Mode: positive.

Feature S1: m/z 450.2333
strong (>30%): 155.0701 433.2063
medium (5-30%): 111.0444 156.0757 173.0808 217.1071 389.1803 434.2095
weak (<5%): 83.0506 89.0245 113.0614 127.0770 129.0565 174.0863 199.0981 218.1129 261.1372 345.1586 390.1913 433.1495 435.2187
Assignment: Likely 1,4,7,14,17,20-hexaoxacyclohexacosane-8,13,21,26-tetrone, O=C1CCCCC(=O)OCCOCCOC(=O)CCCCC(=O)OCCOCCO1 (C20H32O10, [M+NH4]+). Likely class: Carboxylic acids and derivatives. Estimated probability 0.74. Observed at 10 s.
Fragment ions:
- 111.0444 C6H7O2+
- 173.0808 C8H13O4+
- 217.1071 C10H17O5+
- 389.1803 C18H29O9+ (C2H7NO lost)
- 433.2063 C20H33O10+ (NH3 lost)
Ranked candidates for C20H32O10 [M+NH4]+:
- 1,4,7,14,17,20-hexaoxacyclohexacosane-8,13,21,26-tetrone, O=C1CCCCC(=O)OCCOCCOC(=O)CCCCC(=O)OCCOCCO1: 74%
- none of these: 26%

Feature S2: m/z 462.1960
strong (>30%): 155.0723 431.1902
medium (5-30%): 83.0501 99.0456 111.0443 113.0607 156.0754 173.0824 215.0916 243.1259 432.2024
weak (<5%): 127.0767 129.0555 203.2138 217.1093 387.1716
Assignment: Low-mass fragments fit 99.0456 C5H7O2+. Tentative formulas, best first: C20H32NO11+ (93% of fragment height). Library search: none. Observed at 4 s.

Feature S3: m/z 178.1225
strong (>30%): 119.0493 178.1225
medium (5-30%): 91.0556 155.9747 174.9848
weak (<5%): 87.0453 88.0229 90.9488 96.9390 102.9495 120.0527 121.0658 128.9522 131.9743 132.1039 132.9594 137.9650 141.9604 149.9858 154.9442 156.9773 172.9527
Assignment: Best ion formula, uncertain: C11H16NO+. Estimated probability 0.87. Observed at 12 s.
Fragment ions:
- 91.0556 C7H7+ (C4H9NO lost)
- 119.0493 C8H7O+ (C3H9N lost)
- 178.1225 C11H16NO+ (precursor)

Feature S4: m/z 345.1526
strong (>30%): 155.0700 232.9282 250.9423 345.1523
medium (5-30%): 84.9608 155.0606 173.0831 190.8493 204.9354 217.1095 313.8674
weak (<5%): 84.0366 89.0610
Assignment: Composition C14H26NaO8+; not identified further. This ion alone may not settle the call. Observed at 17 s.

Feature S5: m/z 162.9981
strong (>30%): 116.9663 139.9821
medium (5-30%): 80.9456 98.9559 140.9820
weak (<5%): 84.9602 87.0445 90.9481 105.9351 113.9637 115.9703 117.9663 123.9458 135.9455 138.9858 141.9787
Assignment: Likely inorganic or metal-containing ion. Estimated probability 0.80. Observed at 14 s.

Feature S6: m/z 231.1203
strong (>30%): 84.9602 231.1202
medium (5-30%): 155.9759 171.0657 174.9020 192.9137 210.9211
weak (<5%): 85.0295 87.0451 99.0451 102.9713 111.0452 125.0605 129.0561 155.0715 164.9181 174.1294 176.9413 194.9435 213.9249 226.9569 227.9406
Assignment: Best ion formula, uncertain: C9H20NaO5+. This scan alone may not settle the call. Much of the strong signal is not assigned to this ion. Observed at 11 s.

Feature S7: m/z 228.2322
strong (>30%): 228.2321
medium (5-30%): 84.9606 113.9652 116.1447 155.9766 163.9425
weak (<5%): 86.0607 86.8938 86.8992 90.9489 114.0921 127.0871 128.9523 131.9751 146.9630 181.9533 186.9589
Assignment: Best ion formula, uncertain: C14H30NO+. Observed at 10 s.

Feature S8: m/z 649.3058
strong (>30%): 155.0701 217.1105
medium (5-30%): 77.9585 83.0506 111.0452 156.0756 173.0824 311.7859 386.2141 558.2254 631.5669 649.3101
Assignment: Best ion formula, uncertain: C30H49O15+. Estimated probability 0.66. Observed at 5 s.
Fragment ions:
- 83.0506 C5H7O+
- 111.0452 C6H7O2+
- 173.0824 C8H13O4+
- 649.3101 C30H49O15+ (precursor)
Ranked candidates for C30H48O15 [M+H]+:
- O=C1CCCCC(=O)OCCOCCOC(=O)CCCCC(=O)OCCOCCOC(=O)CCCCC(=O)OCCOCCO1 (in silico): 22%
- none of these: 78%

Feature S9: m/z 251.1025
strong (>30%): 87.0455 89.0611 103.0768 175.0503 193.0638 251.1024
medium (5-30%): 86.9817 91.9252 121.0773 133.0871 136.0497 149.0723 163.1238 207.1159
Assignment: Low-mass fragments fit 103.0768 C5H11O2+, 89.0611 C4H9O2+, 87.0455 C4H7O2+. Possible markers: 89.0611 (polyethylene glycol unit). No formula scored well. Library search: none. Observed at 5 s.

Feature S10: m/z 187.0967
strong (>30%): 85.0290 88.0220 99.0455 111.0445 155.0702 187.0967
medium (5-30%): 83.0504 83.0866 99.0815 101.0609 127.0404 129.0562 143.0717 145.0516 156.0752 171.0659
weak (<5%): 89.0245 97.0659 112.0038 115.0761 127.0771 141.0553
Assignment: C9H15O4+; most likely C9H14O4 as [M+H]+. No structure assigned. Estimated probability 0.72. Observed at 4 s.
Fragment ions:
- 83.0504 C5H7O+
- 83.0866 C6H11+
- 85.0290 C4H5O2+
- 97.0659 C6H9O+ (C3H6O3 lost)
- 99.0455 C5H7O2+ (C4H8O2 lost)
- 99.0815 C6H11O+ (C3H4O3 lost)
- 101.0609 C5H9O2+ (C4H6O2 lost)
- 111.0445 C6H7O2+ (C3H8O2 lost)
- 115.0761 C6H11O2+ (C3H4O2 lost)
- 127.0404 C6H7O3+ (C3H8O lost)
- 127.0771 C7H11O2+ (C2H4O2 lost)
- 129.0562 C6H9O3+ (C3H6O lost)
- 141.0553 C7H9O3+ (C2H6O lost)
- 143.0717 C7H11O3+ (C2H4O lost)
- 145.0516 C6H9O4+ (C3H6 lost)
- 171.0659 C8H11O4+ (CH4 lost)
- 187.0967 C9H15O4+ (precursor)
Ranked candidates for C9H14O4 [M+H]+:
- 4-(1-methoxyethoxy)-2,5-dimethylfuran-3-one, COC(C)OC1=C(C)OC(C)C1=O: 16%
- none of these: 84%

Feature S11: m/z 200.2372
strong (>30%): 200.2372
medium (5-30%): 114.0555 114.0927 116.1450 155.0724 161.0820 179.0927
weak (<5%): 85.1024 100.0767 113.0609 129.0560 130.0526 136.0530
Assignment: Best ion formula, uncertain: C13H30N+. This scan alone may not settle the call. Observed at 3 s.

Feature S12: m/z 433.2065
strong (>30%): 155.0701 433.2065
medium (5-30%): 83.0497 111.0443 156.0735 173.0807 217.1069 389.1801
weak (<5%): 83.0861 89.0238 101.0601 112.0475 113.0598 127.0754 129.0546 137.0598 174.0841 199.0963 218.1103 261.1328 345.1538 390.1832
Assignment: [M+H]+ of C20H32O10; best candidate, uncertain: 1,4,7,14,17,20-hexaoxacyclohexacosane-8,13,21,26-tetrone, O=C1CCCCC(=O)OCCOCCOC(=O)CCCCC(=O)OCCOCCO1. Estimated probability 0.67. Observed at 2 s.
Fragment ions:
- 83.0497 C5H7O+
- 111.0443 C6H7O2+
- 127.0754 C7H11O2+
- 173.0807 C8H13O4+
- 217.1069 C10H17O5+
- 389.1801 C18H29O9+ (C2H4O lost)
- 433.2065 C20H33O10+ (precursor)
Ranked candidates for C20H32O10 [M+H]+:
- 1,4,7,14,17,20-hexaoxacyclohexacosane-8,13,21,26-tetrone, O=C1CCCCC(=O)OCCOCCOC(=O)CCCCC(=O)OCCOCCO1: 67%
- none of these: 33%

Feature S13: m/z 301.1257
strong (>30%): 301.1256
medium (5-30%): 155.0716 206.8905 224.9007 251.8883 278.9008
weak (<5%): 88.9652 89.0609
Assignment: Best ion formula, uncertain: C12H22NaO7+. This scan alone may not settle the call. Observed at 15 s.

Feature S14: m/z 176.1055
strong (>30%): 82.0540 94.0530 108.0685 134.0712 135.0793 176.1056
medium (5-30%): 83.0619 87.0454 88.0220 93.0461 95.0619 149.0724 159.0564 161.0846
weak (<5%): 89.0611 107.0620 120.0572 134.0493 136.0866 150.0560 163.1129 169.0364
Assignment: Best ion formula, uncertain: C11H14NO+. This scan alone may not settle the call. Observed at 4 s.

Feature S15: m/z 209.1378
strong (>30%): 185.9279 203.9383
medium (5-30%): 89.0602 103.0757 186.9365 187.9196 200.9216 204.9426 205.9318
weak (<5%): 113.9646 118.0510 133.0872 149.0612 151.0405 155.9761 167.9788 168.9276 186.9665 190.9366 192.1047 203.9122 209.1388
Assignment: Composition C9H21O5+; not identified further. Much of the strong signal is not assigned to this ion. Observed at 10 s.

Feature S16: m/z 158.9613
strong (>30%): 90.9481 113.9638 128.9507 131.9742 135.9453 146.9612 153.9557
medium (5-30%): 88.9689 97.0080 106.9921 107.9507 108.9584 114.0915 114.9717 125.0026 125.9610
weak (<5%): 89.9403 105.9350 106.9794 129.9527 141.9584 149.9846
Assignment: Likely inorganic or metal-containing ion. Estimated probability 0.80. Observed at 12 s.

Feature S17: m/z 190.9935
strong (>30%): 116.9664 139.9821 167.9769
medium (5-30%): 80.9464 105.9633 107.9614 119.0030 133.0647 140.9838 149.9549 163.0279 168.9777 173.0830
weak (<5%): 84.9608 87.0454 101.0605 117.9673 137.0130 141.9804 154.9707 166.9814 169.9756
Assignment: Likely inorganic or metal-containing ion. Estimated probability 0.80. Observed at 15 s.

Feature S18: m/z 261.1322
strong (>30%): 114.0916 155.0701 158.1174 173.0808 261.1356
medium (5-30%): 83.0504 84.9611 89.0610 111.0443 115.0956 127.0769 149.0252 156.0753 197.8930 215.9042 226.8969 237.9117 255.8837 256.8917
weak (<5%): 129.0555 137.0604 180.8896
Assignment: Reads as magnesium adduct ion (MgC12H19N3O2+). Estimated probability 0.65. Observed at 9 s.

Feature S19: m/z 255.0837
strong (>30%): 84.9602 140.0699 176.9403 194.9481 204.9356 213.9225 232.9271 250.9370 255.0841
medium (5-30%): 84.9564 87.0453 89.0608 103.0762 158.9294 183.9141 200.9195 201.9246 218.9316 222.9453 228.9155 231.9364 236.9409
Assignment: Best ion formula, uncertain: C10H16NaO6+. This ion alone may not settle the call. Much of the strong signal is not assigned to this ion. Observed at 16 s.

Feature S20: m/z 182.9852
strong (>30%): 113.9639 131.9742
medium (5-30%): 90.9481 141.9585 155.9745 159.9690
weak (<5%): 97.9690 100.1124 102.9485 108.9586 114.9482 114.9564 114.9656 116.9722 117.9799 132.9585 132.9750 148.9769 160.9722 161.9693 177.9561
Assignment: Likely inorganic or metal-containing ion. Estimated probability 0.80. Observed at 12 s.

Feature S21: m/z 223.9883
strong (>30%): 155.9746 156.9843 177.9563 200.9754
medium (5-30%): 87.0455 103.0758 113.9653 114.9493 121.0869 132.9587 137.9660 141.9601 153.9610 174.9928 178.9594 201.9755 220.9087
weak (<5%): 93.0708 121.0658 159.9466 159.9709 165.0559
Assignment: Likely inorganic or metal-containing ion. Estimated probability 0.80. Observed at 13 s.

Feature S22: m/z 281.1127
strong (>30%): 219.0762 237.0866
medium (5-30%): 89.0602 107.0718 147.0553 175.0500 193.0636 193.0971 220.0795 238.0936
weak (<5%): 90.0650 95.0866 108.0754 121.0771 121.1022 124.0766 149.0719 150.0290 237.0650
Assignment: Tentative formulas, best first: C13H17N2O5+ (86% of fragment height). If right, neutral C13H16N2O5, [M+H]+. If C13H17N2O5+: main product ions: 237.0866 C11H13N2O4+, 219.0762 C11H11N2O3+, 193.0971 C10H13N2O2+, 175.0500 C9H7N2O2+, 147.0553 C8H7N2O+, 107.0718 C4H11O3+, 89.0602 C4H9O2+. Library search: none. Observed at 3 s.

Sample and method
Source: Homo sapiens
Mass spectrometer: Q Exactive
Study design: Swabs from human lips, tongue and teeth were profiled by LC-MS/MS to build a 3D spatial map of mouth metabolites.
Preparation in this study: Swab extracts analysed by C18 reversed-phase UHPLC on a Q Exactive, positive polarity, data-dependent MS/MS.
Material: mouth swab
Method: C18 RP-UHPLC, Q Exactive, positive mode
Data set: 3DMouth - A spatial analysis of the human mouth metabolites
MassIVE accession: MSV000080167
